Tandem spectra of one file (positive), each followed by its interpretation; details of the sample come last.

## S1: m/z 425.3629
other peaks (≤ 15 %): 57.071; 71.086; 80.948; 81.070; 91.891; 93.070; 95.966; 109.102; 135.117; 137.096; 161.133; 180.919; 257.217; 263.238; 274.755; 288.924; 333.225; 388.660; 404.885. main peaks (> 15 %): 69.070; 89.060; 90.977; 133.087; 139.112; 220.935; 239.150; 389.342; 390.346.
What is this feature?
Likely formula C26H48O4 ([M+H]+, ion C26H49O4+). tR 6.4 min.
Peak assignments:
389.342 = C26H45O2+
263.238 = C18H31O+
161.133 = C12H17+
139.112 = C9H15O+
137.096 = C9H13O+
135.117 = C10H15+
109.102 = C8H13+
93.070 = C7H9+
81.070 = C6H9+
71.086 = C5H11+
69.070 = C5H9+
57.071 = C4H9+
Chance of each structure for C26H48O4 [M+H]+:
DINCH, CC(C)CCCCCCOC(=O)C1CCCCC1C(=O)OCCCCCCC(C)C: 7%
none of these: 93%

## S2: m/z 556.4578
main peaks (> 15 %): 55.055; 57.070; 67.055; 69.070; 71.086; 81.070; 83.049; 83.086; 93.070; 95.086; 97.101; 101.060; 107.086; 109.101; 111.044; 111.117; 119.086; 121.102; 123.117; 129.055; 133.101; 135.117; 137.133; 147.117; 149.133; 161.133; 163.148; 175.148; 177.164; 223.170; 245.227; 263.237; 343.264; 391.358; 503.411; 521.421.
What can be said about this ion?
Likely formula C32H58O6 ([M+NH4]+, ion C32H62NO6+). tR 6.9 min.
Peak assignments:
521.421 = C32H57O5+
503.411 = C32H55O4+
391.358 = C26H47O2+
263.237 = C18H31O+
245.227 = C18H29+
223.170 = C14H23O2+
177.164 = C13H21+
175.148 = C13H19+
163.148 = C12H19+
161.133 = C12H17+
149.133 = C11H17+
147.117 = C11H15+
137.133 = C10H17+
135.117 = C10H15+
133.101 = C10H13+
129.055 = C6H9O3+
123.117 = C9H15+
121.102 = C9H13+
119.086 = C9H11+
111.117 = C8H15+
111.044 = C6H7O2+
109.101 = C8H13+
107.086 = C8H11+
101.060 = C5H9O2+
97.101 = C7H13+
95.086 = C7H11+
93.070 = C7H9+
83.086 = C6H11+
83.049 = C5H7O+
81.070 = C6H9+
71.086 = C5H11+
69.070 = C5H9+
67.055 = C5H7+
57.070 = C4H9+
55.055 = C4H7+

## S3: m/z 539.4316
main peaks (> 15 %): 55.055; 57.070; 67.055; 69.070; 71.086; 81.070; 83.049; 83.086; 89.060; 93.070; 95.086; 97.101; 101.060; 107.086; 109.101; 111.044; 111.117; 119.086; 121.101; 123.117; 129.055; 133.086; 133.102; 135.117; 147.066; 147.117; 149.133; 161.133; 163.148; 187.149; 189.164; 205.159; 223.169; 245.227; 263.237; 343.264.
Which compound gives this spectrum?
Best ion formula, uncertain: C32H59O6+. This ion alone may not settle the call. tR 7.0 min.
Peak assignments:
263.237 = C18H31O+
245.227 = C18H29+
223.169 = C14H23O2+
205.159 = C14H21O+
189.164 = C14H21+
187.149 = C14H19+
163.148 = C12H19+
161.133 = C12H17+
149.133 = C11H17+
147.117 = C11H15+
147.066 = C6H11O4+
135.117 = C10H15+
133.102 = C10H13+
129.055 = C6H9O3+
123.117 = C9H15+
121.101 = C9H13+
119.086 = C9H11+
111.117 = C8H15+
111.044 = C6H7O2+
109.101 = C8H13+
107.086 = C8H11+
101.060 = C5H9O2+
97.101 = C7H13+
95.086 = C7H11+
93.070 = C7H9+
83.086 = C6H11+
83.049 = C5H7O+
81.070 = C6H9+
71.086 = C5H11+
69.070 = C5H9+
67.055 = C5H7+
57.070 = C4H9+
55.055 = C4H7+

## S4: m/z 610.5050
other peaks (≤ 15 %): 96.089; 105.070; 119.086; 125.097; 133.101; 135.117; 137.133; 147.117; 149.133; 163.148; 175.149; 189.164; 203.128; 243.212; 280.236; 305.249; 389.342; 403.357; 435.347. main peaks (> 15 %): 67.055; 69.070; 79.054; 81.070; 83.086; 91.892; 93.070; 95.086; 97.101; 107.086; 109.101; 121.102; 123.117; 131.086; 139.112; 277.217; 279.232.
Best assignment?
A weak lead: FA 36:4;O4, C36H64O6, [M+NH4]+. tR 7.1 min.
Peak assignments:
435.347 = C27H47O4+
403.357 = C27H47O2+
389.342 = C26H45O2+
305.249 = C20H33O2+
279.232 = C18H31O2+
277.217 = C18H29O2+
243.212 = C18H27+
203.128 = C10H19O4+
189.164 = C14H21+
175.149 = C13H19+
163.148 = C12H19+
149.133 = C11H17+
147.117 = C11H15+
139.112 = C9H15O+
137.133 = C10H17+
135.117 = C10H15+
133.101 = C10H13+
131.086 = C10H11+
125.097 = C8H13O+
123.117 = C9H15+
121.102 = C9H13+
119.086 = C9H11+
109.101 = C8H13+
107.086 = C8H11+
105.070 = C8H9+
97.101 = C7H13+
95.086 = C7H11+
93.070 = C7H9+
83.086 = C6H11+
81.070 = C6H9+
79.054 = C6H7+
69.070 = C5H9+
67.055 = C5H7+

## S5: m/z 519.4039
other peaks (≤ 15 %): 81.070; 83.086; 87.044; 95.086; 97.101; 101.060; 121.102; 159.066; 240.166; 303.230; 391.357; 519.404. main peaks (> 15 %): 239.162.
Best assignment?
Fragments with one fitting formula: 159.066 C7H11O4+, 95.086 C7H11+, 81.070 C6H9+. tR 7.4 min.

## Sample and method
Source: Homo sapiens
Instrument: Q Exactive
Material: serum
Data set: U19 T1000 Serum Untargeted Metabolomics
Tags: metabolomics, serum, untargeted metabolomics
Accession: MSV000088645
